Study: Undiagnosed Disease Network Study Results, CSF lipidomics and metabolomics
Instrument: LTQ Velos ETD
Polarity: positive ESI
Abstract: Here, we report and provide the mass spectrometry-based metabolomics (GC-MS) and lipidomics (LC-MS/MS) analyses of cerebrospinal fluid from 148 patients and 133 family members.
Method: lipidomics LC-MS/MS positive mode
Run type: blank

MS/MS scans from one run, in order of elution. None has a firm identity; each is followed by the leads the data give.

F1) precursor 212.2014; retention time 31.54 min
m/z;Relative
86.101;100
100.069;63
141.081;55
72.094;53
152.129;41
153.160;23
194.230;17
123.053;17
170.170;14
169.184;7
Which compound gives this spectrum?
Best ion formula, uncertain: C13H26NO+. This scan alone may not settle the call.

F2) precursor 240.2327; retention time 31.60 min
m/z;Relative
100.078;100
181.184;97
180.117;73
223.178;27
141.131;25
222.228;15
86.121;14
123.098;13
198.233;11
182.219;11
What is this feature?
Best ion formula, uncertain: C15H30NO+. This scan alone may not settle the call.

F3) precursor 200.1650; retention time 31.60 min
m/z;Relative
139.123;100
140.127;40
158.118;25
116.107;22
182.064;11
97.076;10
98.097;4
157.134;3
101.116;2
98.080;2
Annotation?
Best ion formula, uncertain: C11H22NO2+. This spectrum alone may not be enough to confirm it.

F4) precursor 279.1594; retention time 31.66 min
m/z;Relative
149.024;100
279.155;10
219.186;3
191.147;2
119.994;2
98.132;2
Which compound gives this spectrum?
Ion C16H23O4+, likely [M+H]+ of C16H22O4; structure open. Class: Benzene and substituted derivatives.
Assigned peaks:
149.024 C8H5O3+
Structure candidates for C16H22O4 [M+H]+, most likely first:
Diisobutyl phthalate, CC(C)COC(=O)c1ccccc1C(=O)OCC(C)C (26%)
Dibutyl phthalate, CCCCOC(=O)c1ccccc1C(=O)OCCCC (5%)
Octyl hydrogen phthalate, CCCCCCCCOC(=O)c1ccccc1C(=O)O (5%)
none of these (64%)

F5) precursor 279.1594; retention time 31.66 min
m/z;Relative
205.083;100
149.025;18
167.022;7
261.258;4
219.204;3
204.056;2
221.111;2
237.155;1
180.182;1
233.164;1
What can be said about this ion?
Best ion formula, uncertain: C16H23O4+. This scan alone may not settle the call. Much of the strong signal is not assigned to this ion.

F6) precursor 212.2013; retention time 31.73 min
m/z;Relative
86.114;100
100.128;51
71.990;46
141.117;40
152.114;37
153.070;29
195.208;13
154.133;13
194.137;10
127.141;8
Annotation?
Best ion formula, uncertain: C13H26NO+. This scan alone may not settle the call. Much of the strong signal is not assigned to this ion.

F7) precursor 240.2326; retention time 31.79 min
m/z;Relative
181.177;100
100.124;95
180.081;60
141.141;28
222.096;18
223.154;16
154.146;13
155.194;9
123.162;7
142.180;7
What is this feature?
Best ion formula, uncertain: C15H30NO+. This scan alone may not settle the call.

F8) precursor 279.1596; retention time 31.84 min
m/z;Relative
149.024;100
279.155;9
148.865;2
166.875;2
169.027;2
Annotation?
Ion C16H23O4+, likely [M+H]+ of C16H22O4; structure open.
Assigned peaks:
149.024 C8H5O3+
Structure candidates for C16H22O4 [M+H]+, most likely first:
Dibutyl phthalate, CCCCOC(=O)c1ccccc1C(=O)OCCCC (26%)
Octyl hydrogen phthalate, CCCCCCCCOC(=O)c1ccccc1C(=O)O (5%)
Diisobutyl phthalate, CC(C)COC(=O)c1ccccc1C(=O)OCC(C)C (5%)
none of these (64%)

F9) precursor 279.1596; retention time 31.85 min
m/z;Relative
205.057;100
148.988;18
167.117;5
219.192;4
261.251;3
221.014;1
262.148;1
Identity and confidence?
Ion formula C16H23O4+; adduct and structure open. This scan alone may not settle the call. Much of the strong signal is not assigned to this ion.

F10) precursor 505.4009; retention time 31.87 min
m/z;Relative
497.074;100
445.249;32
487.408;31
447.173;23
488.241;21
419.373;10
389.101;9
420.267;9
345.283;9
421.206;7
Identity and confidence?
Best ion formula, uncertain: C30H53N2O4+. This scan alone may not settle the call.

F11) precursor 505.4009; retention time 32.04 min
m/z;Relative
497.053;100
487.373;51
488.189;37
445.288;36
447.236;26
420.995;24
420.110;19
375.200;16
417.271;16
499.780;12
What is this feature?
Best ion formula, uncertain: C30H53N2O4+. This scan alone may not settle the call.

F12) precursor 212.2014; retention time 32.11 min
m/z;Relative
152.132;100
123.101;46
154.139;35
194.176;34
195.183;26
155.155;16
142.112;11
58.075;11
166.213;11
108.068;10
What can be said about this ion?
Best ion formula, uncertain: C13H26NO+. This scan alone may not settle the call.

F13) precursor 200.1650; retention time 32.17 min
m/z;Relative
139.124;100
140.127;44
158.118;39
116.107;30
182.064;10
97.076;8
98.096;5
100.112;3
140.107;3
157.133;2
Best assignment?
Neutral losses: C3H6 to 158.118. Fragments with one fitting formula: 139.124 C8H15N2+, 98.096 C6H12N+.

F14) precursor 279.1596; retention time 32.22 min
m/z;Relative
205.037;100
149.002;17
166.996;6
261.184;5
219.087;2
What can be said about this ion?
Ion formula C16H23O4+; adduct and structure open. This scan alone may not settle the call. Much of the strong signal is not assigned to this ion.

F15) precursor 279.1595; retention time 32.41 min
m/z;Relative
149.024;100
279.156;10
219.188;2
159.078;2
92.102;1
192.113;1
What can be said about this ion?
Ion C16H23O4+, likely [M+H]+ of C16H22O4; structure open.
Assigned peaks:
149.024 C8H5O3+
279.156 precursor
Structure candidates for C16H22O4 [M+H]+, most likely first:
Octyl hydrogen phthalate, CCCCCCCCOC(=O)c1ccccc1C(=O)O (25%)
Diisobutyl phthalate, CC(C)COC(=O)c1ccccc1C(=O)OCC(C)C (5%)
Dibutyl phthalate, CCCCOC(=O)c1ccccc1C(=O)OCCCC (5%)
none of these (65%)

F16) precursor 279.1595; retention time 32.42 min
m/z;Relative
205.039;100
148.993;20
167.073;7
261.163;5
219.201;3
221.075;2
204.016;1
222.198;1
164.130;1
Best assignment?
Ion formula C16H23O4+; adduct and structure open. This scan alone may not settle the call. Much of the strong signal is not assigned to this ion.

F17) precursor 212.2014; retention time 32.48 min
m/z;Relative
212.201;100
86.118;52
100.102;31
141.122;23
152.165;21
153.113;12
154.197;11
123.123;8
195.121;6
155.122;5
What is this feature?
Best ion formula, uncertain: C13H26NO+. This scan alone may not settle the call.

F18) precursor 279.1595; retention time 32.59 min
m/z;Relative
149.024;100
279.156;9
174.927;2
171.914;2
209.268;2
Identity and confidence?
Ion C16H23O4+, likely [M+H]+ of C16H22O4; structure open.
Assigned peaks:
149.024 C8H5O3+
Structure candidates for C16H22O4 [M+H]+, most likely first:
Dibutyl phthalate, CCCCOC(=O)c1ccccc1C(=O)OCCCC (26%)
Diisobutyl phthalate, CC(C)COC(=O)c1ccccc1C(=O)OCC(C)C (5%)
Octyl hydrogen phthalate, CCCCCCCCOC(=O)c1ccccc1C(=O)O (5%)
none of these (64%)

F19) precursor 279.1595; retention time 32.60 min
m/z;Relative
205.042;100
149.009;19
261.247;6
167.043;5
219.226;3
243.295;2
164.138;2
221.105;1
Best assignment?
Ion formula C16H23O4+; adduct and structure open. This scan alone may not settle the call. Much of the strong signal is not assigned to this ion.

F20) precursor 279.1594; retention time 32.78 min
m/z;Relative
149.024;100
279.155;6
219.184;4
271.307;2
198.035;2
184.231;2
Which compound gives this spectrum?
Ion C16H23O4+, likely [M+H]+ of C16H22O4; structure open.
Assigned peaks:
149.024 C8H5O3+
Structure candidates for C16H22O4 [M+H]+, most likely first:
Diisobutyl phthalate, CC(C)COC(=O)c1ccccc1C(=O)OCC(C)C (26%)
Dibutyl phthalate, CCCCOC(=O)c1ccccc1C(=O)OCCCC (6%)
Octyl hydrogen phthalate, CCCCCCCCOC(=O)c1ccccc1C(=O)O (5%)
none of these (63%)

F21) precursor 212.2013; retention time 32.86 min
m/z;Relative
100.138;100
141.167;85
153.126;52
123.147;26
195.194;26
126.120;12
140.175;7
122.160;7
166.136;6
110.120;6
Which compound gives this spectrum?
Best ion formula, uncertain: C13H26NO+. This scan alone may not settle the call.

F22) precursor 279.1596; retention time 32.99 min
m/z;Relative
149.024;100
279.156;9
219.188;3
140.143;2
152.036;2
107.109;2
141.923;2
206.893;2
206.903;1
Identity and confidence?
Ion C16H23O4+, likely [M+H]+ of C16H22O4; structure open.
Assigned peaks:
149.024 C8H5O3+
279.156 precursor
Structure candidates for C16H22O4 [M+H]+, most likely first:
Diisobutyl phthalate, CC(C)COC(=O)c1ccccc1C(=O)OCC(C)C (15%)
Octyl hydrogen phthalate, CCCCCCCCOC(=O)c1ccccc1C(=O)O (6%)
Dibutyl phthalate, CCCCOC(=O)c1ccccc1C(=O)OCCCC (6%)
none of these (73%)

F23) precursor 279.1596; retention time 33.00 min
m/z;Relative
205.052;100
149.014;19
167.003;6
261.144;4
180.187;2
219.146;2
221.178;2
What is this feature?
Ion formula C16H23O4+; adduct and structure open. This scan alone may not settle the call. Much of the strong signal is not assigned to this ion.

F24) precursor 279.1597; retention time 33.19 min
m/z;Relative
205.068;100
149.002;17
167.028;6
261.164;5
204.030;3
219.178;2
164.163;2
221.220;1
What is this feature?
Ion formula C16H23O4+; adduct and structure open. This scan alone may not settle the call. Much of the strong signal is not assigned to this ion.

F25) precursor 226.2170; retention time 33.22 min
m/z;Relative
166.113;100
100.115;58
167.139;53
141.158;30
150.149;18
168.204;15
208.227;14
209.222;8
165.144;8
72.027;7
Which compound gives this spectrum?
Best ion formula, uncertain: C14H28NO+. This scan alone may not settle the call.

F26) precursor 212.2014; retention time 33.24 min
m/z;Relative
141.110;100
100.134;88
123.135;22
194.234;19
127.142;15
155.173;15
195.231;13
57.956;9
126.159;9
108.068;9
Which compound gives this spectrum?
Best ion formula, uncertain: C13H26NO+. This scan alone may not settle the call.

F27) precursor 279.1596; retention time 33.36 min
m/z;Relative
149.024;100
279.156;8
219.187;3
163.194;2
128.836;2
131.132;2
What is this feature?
Ion C16H23O4+, likely [M+H]+ of C16H22O4; structure open.
Assigned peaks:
149.024 C8H5O3+
Structure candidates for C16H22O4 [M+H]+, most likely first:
Dibutyl phthalate, CCCCOC(=O)c1ccccc1C(=O)OCCCC (26%)
Diisobutyl phthalate, CC(C)COC(=O)c1ccccc1C(=O)OCC(C)C (5%)
Octyl hydrogen phthalate, CCCCCCCCOC(=O)c1ccccc1C(=O)O (5%)
none of these (64%)

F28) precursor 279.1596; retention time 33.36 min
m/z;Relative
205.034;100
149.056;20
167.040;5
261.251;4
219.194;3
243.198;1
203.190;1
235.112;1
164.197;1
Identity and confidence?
Best ion formula, uncertain: C16H23O4+. This scan alone may not settle the call. Much of the strong signal is not assigned to this ion.

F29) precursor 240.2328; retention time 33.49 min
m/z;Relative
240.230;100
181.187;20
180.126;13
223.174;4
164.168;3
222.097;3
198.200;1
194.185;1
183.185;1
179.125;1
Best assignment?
Best ion formula, uncertain: C15H30NO+. This scan alone may not settle the call.

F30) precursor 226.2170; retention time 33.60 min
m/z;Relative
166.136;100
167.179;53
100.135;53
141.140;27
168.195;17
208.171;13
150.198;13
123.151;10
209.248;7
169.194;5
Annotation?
Best ion formula, uncertain: C14H28NO+.
Assigned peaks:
167.179 C12H23+
169.194 C12H25+
